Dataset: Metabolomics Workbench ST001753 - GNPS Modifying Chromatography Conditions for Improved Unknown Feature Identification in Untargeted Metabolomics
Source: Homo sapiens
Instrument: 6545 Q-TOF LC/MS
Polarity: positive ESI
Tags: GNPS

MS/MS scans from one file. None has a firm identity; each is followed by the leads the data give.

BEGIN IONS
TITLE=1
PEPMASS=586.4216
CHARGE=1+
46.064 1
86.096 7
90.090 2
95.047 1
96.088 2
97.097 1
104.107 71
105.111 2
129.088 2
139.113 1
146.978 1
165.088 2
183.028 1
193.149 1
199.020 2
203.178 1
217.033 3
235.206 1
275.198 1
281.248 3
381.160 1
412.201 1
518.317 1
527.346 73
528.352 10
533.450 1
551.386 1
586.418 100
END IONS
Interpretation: Likely the lipid LPC O-22:1 (C30H62NO6P, [M+Na]+).
Annotated peaks: 586.418: C30H62NNaO6P+ precursor; 527.346: C27H53NaO6P+ (C3H9N lost); 281.248: C18H33O2+; 104.107: C5H14NO+; 86.096: C5H12N+

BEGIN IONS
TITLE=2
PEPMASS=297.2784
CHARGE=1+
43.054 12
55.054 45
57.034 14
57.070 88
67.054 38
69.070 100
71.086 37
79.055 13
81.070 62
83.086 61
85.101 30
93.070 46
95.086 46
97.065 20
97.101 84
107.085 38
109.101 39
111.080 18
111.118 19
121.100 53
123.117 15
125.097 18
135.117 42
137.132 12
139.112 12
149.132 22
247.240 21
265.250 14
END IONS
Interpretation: A weak lead: FA 18:1 methyl ester, C19H36O2, [M+H]+.
Annotated peaks: 149.132: C11H17+; 139.112: C9H15O+; 137.132: C10H17+; 135.117: C10H15+; 123.117: C9H15+; 121.100: C9H13+; 111.080: C7H11O+; 109.101: C8H13+; 107.085: C8H11+; 97.101: C7H13+; 97.065: C6H9O+; 95.086: C7H11+; 93.070: C7H9+; 85.101: C6H13+; 83.086: C6H11+; 81.070: C6H9+; 79.055: C6H7+; 71.086: C5H11+; 69.070: C5H9+; 67.054: C5H7+; 57.070: C4H9+; 57.034: C3H5O+; 55.054: C4H7+; 43.054: C3H7+

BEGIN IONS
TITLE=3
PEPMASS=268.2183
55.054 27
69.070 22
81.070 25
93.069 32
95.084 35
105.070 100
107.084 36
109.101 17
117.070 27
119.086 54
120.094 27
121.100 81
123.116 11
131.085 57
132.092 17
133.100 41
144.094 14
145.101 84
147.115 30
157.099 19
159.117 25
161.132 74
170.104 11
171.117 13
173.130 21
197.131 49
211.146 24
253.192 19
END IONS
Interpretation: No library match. No confident formula. Small ions: 55.054 C4H7+.

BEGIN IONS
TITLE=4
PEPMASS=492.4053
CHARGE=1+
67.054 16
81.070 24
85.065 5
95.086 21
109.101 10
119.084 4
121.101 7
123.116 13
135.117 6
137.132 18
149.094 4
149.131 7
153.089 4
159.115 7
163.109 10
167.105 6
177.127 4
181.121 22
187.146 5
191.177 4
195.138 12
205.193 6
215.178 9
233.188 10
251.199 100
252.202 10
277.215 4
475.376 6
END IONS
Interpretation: Ion C30H54NO4+, likely [M+NH4]+ of C30H50O4; structure open.
Annotated peaks: 475.376: C30H51O4+ (NH3 lost); 251.199: C16H27O2+; 195.138: C12H19O2+; 177.127: C12H17O+; 149.131: C11H17+; 137.132: C10H17+; 135.117: C10H15+; 123.116: C9H15+; 121.101: C9H13+; 109.101: C8H13+; 95.086: C7H11+; 85.065: C5H9O+; 81.070: C6H9+; 67.054: C5H7+

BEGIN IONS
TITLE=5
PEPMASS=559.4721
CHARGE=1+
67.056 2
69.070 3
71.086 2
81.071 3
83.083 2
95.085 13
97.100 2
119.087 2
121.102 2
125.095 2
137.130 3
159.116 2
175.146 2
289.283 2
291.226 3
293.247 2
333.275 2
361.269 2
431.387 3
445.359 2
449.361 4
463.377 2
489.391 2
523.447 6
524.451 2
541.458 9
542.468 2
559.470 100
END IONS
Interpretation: Best ion formula, uncertain: C36H63O4+.
Annotated peaks: 559.470: C36H63O4+ precursor; 542.468: C36H62O3+•; 541.458: C36H61O3+ (H2O lost); 489.391: C31H53O4+ (C5H10 lost); 463.377: C29H51O4+ (C7H12 lost); 449.361: C28H49O4+; 431.387: C29H51O2+; 293.247: C19H33O2+; 159.116: C12H15+; 125.095: C8H13O+; 121.102: C9H13+; 97.100: C7H13+; 95.085: C7H11+; 69.070: C5H9+

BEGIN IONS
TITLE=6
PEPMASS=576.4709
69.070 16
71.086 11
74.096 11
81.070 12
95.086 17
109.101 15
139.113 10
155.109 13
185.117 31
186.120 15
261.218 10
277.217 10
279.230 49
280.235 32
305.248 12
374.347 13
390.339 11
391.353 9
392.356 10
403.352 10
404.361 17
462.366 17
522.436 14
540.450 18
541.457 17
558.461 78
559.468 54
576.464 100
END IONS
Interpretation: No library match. Formula candidates: C34H62N3O4+ 0.14. Mass differences fit H2O to 558.461, 2 H2O to 540.450. Small ions: 109.101 C8H13+, 81.070 C6H9+, 74.096 C4H12N+, 71.086 C5H11+.

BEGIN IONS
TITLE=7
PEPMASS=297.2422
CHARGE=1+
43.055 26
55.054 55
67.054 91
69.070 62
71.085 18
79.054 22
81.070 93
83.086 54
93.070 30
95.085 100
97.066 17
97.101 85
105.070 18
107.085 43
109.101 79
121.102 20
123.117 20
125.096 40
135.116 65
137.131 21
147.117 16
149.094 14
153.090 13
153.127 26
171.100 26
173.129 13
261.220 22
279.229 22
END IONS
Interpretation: A weak lead: FA 18:1;O2, C18H34O4, [M+H-H2O]+.
Annotated peaks: 261.220: C18H29O+ (2 H2O lost); 153.127: C10H17O+; 153.090: C9H13O2+; 147.117: C11H15+; 137.131: C10H17+; 135.116: C10H15+; 125.096: C8H13O+; 123.117: C9H15+; 121.102: C9H13+; 109.101: C8H13+; 107.085: C8H11+; 105.070: C8H9+; 97.101: C7H13+; 95.085: C7H11+; 93.070: C7H9+; 83.086: C6H11+; 81.070: C6H9+; 79.054: C6H7+; 71.085: C5H11+; 69.070: C5H9+; 67.054: C5H7+; 55.054: C4H7+; 43.055: C3H7+

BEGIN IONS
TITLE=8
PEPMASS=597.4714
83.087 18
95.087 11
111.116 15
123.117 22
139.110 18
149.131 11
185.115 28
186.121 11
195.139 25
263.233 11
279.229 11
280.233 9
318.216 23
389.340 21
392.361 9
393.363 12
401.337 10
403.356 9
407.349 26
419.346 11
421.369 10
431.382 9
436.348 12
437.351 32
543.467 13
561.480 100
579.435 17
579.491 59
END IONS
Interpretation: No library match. No confident formula. Small ions: 149.131 C11H17+, 123.117 C9H15+.

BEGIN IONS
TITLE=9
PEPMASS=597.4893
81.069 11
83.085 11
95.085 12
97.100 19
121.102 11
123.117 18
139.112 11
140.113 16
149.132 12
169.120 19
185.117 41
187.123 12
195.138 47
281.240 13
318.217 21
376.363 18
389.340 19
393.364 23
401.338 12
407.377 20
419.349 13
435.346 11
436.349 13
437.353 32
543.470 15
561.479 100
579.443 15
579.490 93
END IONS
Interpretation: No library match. No confident formula. Small ions: 149.132 C11H17+, 139.112 C9H15O+, 123.117 C9H15+, 95.085 C7H11+, 83.085 C6H11+, 81.069 C6H9+.

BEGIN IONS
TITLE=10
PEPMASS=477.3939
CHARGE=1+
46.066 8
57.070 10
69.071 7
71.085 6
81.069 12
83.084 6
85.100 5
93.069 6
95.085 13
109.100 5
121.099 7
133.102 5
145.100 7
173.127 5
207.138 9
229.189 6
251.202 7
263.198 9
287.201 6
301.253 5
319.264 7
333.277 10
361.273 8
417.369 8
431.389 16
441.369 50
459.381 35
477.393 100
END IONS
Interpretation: The ion is C30H53O4+.
Annotated peaks: 477.393: C30H53O4+ precursor; 459.381: C30H51O3+ (H2O lost); 431.389: C29H51O2+ (CH2O2 lost); 361.273: C23H37O3+; 333.277: C22H37O2+; 319.264: C21H35O2+; 301.253: C21H33O+; 207.138: C13H19O2+; 145.100: C11H13+; 133.102: C10H13+; 109.100: C8H13+; 95.085: C7H11+; 93.069: C7H9+; 85.100: C6H13+; 83.084: C6H11+; 81.069: C6H9+; 71.085: C5H11+; 57.070: C4H9+
Structure candidates for C30H52O4 [M+H]+, most likely first: 0.10 Panaxatriol, CC1(C)CCCC(C)(C2CCC3(C)C2C(O)CC2C4(C)CCC(O)C(C)(C)C4C(O)CC23C)O1; 0.90 other

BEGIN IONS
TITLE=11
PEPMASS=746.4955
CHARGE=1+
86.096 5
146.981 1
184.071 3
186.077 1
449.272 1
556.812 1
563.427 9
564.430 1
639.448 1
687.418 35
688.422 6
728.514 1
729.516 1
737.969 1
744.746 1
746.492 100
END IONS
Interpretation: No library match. Formula candidates: C41H68N3O9+ 0.10. Small ions: 86.096 C5H12N+.

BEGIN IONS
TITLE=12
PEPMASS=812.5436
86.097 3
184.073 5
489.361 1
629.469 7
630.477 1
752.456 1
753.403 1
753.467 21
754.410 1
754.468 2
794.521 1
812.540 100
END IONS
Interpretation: Best ion formula, uncertain: C44H79NO10P+. The call may need more than this one scan.
Annotated peaks: 812.540: C44H79NO10P+ precursor; 753.467: C41H70O10P+ (C3H9N lost); 629.469: C39H66O4P+; 184.073: C5H15NO4P+; 86.097: C5H12N+

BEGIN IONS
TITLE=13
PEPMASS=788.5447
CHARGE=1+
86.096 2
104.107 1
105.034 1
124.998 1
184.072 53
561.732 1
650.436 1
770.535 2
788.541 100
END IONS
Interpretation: Likely the lipid PS 36:2 (C42H78NO10P, [M+H]+).
Annotated peaks: 788.541: C42H79NO10P+ precursor; 184.072: C5H15NO4P+

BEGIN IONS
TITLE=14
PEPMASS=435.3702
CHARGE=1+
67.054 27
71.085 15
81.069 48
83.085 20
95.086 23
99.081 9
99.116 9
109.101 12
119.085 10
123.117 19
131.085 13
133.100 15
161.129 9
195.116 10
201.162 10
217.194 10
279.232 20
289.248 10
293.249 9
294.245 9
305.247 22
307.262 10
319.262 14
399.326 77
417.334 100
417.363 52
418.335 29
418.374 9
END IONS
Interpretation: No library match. No confident formula. Small ions: 131.085 C10H11+, 123.117 C9H15+, 119.085 C9H11+, 109.101 C8H13+, 99.081 C6H11O+, 95.086 C7H11+, 83.085 C6H11+, 81.069 C6H9+, 71.085 C5H11+, 67.054 C5H7+.

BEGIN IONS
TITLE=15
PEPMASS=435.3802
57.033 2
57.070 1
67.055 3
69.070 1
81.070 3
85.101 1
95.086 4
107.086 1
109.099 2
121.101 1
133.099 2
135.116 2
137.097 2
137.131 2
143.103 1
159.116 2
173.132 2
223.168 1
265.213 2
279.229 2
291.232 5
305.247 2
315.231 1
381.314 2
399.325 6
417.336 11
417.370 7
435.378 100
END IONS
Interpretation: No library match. No confident formula. Mass differences fit H2O to 417.370. Small ions: 173.132 C13H17+, 159.116 C12H15+, 135.116 C10H15+, 121.101 C9H13+, 95.086 C7H11+, 85.101 C6H13+, 81.070 C6H9+, 69.070 C5H9+, 57.070 C4H9+, 57.033 C3H5O+.
